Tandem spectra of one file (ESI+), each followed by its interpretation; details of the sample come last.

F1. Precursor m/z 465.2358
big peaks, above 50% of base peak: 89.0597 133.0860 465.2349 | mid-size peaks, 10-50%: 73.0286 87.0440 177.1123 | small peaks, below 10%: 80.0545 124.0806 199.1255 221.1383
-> C25H34N2NaO5+; most likely C25H34N2O5 as [M+Na]+. No structure assigned. Another ion of the same compound would help confirm this. (p = 0.77). Elutes at 184 s.

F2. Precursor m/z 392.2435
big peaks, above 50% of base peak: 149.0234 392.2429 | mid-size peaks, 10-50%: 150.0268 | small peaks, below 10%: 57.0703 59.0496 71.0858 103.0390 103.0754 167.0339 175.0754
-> Ion formula C22H34NO5+; adduct and structure open. A better scan would help confirm this. (p = 0.93). Elutes at 190 s.

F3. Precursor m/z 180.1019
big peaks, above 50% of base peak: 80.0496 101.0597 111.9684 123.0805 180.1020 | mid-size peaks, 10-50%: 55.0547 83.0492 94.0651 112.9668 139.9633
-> Tentative composition C10H14NO2+. (p = 0.85). Elutes at 205 s.

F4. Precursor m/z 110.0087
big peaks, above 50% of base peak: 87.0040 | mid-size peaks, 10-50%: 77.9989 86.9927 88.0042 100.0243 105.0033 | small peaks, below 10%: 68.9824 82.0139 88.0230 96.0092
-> Reads as magnesium adduct ion (MgC3H4NO2+). (p = 0.94). Elutes at 178 s.

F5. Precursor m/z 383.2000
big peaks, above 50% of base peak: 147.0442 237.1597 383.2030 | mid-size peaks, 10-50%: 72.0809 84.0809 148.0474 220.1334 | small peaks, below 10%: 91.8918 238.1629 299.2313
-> Low-mass fragments fit 84.0809 C5H10N+, 72.0809 C4H10N+. Ranked ion formulas (unconfirmed): C19H31N2O4S+ (66% of fragment height). Elutes at 191 s.

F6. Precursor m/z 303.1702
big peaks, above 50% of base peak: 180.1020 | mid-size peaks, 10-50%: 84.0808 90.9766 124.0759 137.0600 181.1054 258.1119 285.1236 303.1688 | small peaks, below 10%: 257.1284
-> Losses from the precursor: C2H7N to 258.1119. Tentative composition C17H23N2O3+. (p = 0.50). Elutes at 180 s.

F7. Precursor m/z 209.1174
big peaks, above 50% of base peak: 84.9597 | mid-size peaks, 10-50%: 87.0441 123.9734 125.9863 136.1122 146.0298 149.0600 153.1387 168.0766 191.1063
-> Losses from the precursor: H2O to 191.1063. Tentative composition C12H17O3+. A better scan would help confirm this. Much of the strong signal is not assigned to this ion. Elutes at 196 s.

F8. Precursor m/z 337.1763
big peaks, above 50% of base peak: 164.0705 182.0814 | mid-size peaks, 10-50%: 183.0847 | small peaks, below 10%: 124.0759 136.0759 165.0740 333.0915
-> C17H25N2O5+; most likely C17H24N2O5 as [M+H]+. No structure assigned. A better scan would help confirm this. (p = 0.74). Elutes at 177 s.

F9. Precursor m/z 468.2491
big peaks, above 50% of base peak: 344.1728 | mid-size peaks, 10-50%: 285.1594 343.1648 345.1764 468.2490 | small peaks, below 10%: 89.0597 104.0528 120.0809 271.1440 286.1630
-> Ranked ion formulas (unconfirmed): C26H34N3O5+ (82% of fragment height). If right, neutral C26H33N3O5, [M+H]+. Elutes at 192 s.

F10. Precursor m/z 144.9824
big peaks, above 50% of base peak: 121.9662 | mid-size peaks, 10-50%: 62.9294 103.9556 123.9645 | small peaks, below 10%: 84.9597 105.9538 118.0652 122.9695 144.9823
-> Reads as inorganic or metal-containing ion. (p = 0.80). Elutes at 182 s.

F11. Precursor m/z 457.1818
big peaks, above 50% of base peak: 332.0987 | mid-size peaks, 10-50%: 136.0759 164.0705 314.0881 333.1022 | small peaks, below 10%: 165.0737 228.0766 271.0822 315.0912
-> Low-mass fragments fit 136.0759 C8H10NO+. Elutes at 178 s.

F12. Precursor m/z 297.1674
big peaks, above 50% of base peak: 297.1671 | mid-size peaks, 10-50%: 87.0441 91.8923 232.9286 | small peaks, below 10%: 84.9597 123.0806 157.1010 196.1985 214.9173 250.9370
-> Low-mass fragments fit 157.1010 C12H13+, 87.0441 C4H7O2+. Elutes at 208 s.

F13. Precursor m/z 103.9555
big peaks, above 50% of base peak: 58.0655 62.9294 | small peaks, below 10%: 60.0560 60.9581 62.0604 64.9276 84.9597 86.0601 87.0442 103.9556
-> No confident match or formula. Elutes at 195 s.

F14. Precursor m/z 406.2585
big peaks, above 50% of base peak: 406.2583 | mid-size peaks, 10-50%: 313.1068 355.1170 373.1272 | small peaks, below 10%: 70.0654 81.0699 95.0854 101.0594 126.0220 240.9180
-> Tentative composition C23H36NO5+. A better scan would help confirm this. Elutes at 201 s.

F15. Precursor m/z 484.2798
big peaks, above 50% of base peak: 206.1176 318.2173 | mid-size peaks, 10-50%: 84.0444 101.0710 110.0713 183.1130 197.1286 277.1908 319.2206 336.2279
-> Tentative composition C27H38N3O5+. Another ion of the same compound would help confirm this. (p = 0.77). Elutes at 185 s.

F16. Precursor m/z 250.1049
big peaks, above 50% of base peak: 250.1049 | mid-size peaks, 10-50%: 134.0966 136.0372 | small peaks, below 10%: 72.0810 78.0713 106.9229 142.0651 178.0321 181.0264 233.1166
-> Main product ions: 142.0651 C10H8N+, 136.0372 C5H7NNaO2+, 134.0966 C9H12N+, 72.0810 C4H10N+. C11H17NNaO4+; most likely C11H17NO4 as [M+Na]+. No structure assigned. (p = 0.70). Elutes at 184 s.

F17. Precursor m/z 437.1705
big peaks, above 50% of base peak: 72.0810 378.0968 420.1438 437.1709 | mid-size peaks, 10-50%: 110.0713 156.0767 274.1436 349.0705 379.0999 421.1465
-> Losses from the precursor: NH3 to 420.1438, C3H9N to 378.0968. Tentative composition C24H25N2O6+. (p = 0.82). Elutes at 187 s.

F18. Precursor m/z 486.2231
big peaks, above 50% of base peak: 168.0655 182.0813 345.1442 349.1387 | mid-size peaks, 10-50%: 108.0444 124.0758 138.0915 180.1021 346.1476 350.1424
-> Low-mass fragments fit 168.0655 C8H10NO3+, 138.0915 C8H12NO+, 124.0758 C7H10NO+, 108.0444 C6H6NO+. Ranked ion formulas (unconfirmed): C25H32N3O7+ (84% of fragment height). If right, neutral C25H31N3O7, [M+H]+. Elutes at 194 s.

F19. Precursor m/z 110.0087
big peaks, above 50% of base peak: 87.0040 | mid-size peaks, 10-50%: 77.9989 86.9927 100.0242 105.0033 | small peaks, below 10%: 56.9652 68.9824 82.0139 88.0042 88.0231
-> Reads as magnesium adduct ion (MgC3H4NO2+). (p = 0.94). Elutes at 200 s.

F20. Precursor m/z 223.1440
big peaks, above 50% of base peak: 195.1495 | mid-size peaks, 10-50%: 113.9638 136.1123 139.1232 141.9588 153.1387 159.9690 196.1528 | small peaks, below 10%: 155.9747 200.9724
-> Losses from the precursor: CO to 195.1495. Tentative composition C12H19N2O2+. (p = 0.75). Elutes at 186 s.

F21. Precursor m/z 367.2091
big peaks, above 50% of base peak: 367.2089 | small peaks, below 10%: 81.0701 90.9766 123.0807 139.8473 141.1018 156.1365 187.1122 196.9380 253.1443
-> Ion formula C18H32NaO6+; adduct and structure open. Another ion of the same compound would help confirm this. Elutes at 188 s.

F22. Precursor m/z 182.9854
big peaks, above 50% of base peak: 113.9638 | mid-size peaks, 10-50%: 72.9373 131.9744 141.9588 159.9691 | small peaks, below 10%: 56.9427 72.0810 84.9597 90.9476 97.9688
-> Reads as inorganic or metal-containing ion. (p = 0.80). Elutes at 207 s.

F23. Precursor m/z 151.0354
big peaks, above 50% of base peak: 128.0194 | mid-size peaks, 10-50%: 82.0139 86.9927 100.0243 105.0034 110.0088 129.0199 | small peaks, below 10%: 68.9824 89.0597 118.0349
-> Reads as magnesium adduct ion (MgC5H7N2O2+). (p = 0.79). Elutes at 189 s.

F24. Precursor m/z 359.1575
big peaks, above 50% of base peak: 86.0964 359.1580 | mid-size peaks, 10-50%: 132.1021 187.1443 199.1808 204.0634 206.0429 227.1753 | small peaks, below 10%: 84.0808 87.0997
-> C17H24N2NaO5+; most likely C17H24N2O5 as [M+Na]+. No structure assigned. A better scan would help confirm this. (p = 0.73). Elutes at 177 s.

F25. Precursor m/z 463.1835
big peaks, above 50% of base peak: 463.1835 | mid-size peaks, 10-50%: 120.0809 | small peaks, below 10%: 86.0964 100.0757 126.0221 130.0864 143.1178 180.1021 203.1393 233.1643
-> [M+Na]+ of C24H28N2O6, probably Diferuloyl putrescine, COc1cc(C=CC(=O)NCCCCNC(=O)C=Cc2ccc(O)c(OC)c2)ccc1O. Class: Cinnamic acids and derivatives. Another ion of the same compound would help confirm this. (p = 0.89). Elutes at 205 s.

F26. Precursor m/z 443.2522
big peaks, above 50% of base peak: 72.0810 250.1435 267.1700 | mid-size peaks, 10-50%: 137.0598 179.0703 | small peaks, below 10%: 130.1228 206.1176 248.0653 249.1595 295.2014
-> C25H35N2O5+; most likely C25H34N2O5 as [M+H]+. No structure assigned. (p = 0.82). Elutes at 185 s.

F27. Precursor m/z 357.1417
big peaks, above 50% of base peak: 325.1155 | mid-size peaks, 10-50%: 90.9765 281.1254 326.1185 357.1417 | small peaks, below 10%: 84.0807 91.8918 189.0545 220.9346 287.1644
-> Losses from the precursor: CH4O to 325.1155. Tentative composition C17H22N2NaO5+. (p = 0.50). Elutes at 196 s.

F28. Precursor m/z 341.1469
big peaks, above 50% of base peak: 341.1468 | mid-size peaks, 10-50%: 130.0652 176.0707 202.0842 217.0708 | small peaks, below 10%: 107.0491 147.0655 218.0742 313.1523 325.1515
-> Losses from the precursor: CO to 313.1523. Tentative composition C17H22N2NaO4+. A better scan would help confirm this. (p = 0.75). Elutes at 194 s.

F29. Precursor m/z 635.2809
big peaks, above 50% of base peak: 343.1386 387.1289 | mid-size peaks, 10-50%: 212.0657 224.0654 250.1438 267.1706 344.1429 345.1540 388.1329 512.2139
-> Unknown. Elutes at 204 s.

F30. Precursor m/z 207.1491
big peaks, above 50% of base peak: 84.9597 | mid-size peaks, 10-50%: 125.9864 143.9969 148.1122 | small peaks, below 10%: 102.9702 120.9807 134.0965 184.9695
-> Tentative composition C12H19N2O+. A better scan would help confirm this. Much of the strong signal is not assigned to this ion. Elutes at 202 s.

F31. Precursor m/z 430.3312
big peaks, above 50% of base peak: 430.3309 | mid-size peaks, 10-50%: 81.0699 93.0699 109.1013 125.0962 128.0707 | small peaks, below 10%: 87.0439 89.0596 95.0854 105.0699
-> Ion formula C27H44NO3+; adduct and structure open. (p = 1.00). Elutes at 207 s.
Possible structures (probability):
- Calcipotriol, C=C1C(=CC=C2CCCC3(C)C2CCC3C(C)C=CC(O)C2CC2)CC(O)CC1O as [M+NH4]+ 27%
- CC(CC(=O)N1CCCC1=O)C1CCC2C3CCC4CC(O)CCC4(C)C3CCC12C as [M+H]+ (in silico) 3%
- not listed 70%

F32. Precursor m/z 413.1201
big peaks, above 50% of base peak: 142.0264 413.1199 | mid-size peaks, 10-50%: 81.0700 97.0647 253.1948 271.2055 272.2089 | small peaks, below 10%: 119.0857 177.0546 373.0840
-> Main product ions: 177.0546 C10H9O3+, 119.0857 C9H11+, 97.0647 C6H9O+, 81.0700 C6H9+. Tentative composition C20H22NaO8+. (p = 0.53). Elutes at 198 s.

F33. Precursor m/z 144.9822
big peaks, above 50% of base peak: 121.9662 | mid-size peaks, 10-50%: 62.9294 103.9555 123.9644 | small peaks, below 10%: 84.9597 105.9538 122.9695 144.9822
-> Reads as inorganic or metal-containing ion. (p = 0.80). Elutes at 204 s.

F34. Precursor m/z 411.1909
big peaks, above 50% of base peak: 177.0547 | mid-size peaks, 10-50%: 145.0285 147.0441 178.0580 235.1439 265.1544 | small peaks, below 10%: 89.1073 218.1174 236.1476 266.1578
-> Assigned ions: 265.1544 C14H21N2O3+, 235.1439 C13H19N2O2+, 177.0547 C10H9O3+, 147.0441 C9H7O2+. [M+H]+ of C23H26N2O5, probably COc1cc(C=CC(=O)NCCCCNC(=O)C=Cc2ccc(O)cc2)ccc1O. Class: Cinnamic acids and derivatives. (p = 0.72). Elutes at 202 s.
Possible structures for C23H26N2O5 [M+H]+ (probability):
- COc1cc(C=CC(=O)NCCCCNC(=O)C=Cc2ccc(O)cc2)ccc1O 72%
- Coumaroyl feruloylputrescine, COc1cc(C=CC(=O)N(CCCCN)C(=O)C=Cc2ccc(O)cc2)ccc1O 4%
- not listed 24%

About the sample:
Sample origin: Homo sapiens
Acquired on: Q Exactive
Study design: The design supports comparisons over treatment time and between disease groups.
Preparation in this study: Stool extracts analysed by LC-MS/MS on a Q Exactive with data-dependent acquisition.
Sample: time: week 6; material: feces; clinical group: ulcerative colitis
Title: Untargeted Metabolomics Samples UCSD
